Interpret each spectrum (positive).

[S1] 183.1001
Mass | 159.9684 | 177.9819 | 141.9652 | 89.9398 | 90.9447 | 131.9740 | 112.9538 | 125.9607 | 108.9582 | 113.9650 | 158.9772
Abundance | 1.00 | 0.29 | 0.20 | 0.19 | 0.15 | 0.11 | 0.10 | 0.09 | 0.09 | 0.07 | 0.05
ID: Reads as inorganic or metal-containing ion. This scan alone may not settle the call. RT = 1.3 min

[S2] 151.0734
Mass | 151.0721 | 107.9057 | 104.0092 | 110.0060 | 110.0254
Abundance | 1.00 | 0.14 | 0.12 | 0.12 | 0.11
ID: Best ion formula, uncertain: C7H12NaO2+. This ion alone may not settle the call. RT = 1.4 min

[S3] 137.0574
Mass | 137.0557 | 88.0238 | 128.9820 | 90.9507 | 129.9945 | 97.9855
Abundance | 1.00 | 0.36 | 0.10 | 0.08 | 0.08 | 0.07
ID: Composition C6H10NaO2+; not identified further. This ion alone may not settle the call. RT = 1.5 min

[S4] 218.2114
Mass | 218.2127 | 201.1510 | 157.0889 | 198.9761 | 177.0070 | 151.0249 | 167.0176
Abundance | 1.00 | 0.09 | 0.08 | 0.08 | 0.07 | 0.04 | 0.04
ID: Best ion formula, uncertain: C12H28NO2+. RT = 2.9 min

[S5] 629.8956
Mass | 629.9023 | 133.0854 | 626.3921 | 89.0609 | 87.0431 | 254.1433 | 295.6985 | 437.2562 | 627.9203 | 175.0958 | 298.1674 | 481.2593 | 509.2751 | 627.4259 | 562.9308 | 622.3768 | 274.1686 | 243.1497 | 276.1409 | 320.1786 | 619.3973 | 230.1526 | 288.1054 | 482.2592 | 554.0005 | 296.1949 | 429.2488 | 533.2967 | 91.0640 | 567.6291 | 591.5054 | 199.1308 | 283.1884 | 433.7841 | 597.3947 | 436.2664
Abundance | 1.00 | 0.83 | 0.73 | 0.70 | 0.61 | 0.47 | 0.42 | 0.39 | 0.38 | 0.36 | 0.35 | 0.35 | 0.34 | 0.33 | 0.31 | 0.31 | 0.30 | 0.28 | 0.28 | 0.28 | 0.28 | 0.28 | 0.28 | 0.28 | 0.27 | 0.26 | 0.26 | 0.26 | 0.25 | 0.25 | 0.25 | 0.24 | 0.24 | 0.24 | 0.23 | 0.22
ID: Fragments with one fitting formula: 89.0609 C4H9O2+, 87.0431 C4H7O2+. Often a marker: 89.0609 (polyethylene glycol unit); isomers are possible. RT = 6.9 min

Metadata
Sample origin: Citrus sinensis
Instrument: maXis 4G
Material: leaf
Extract: ethanol (100%)
Data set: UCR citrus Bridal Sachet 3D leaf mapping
Tags: citrus, orange, HLB, greening, leaf
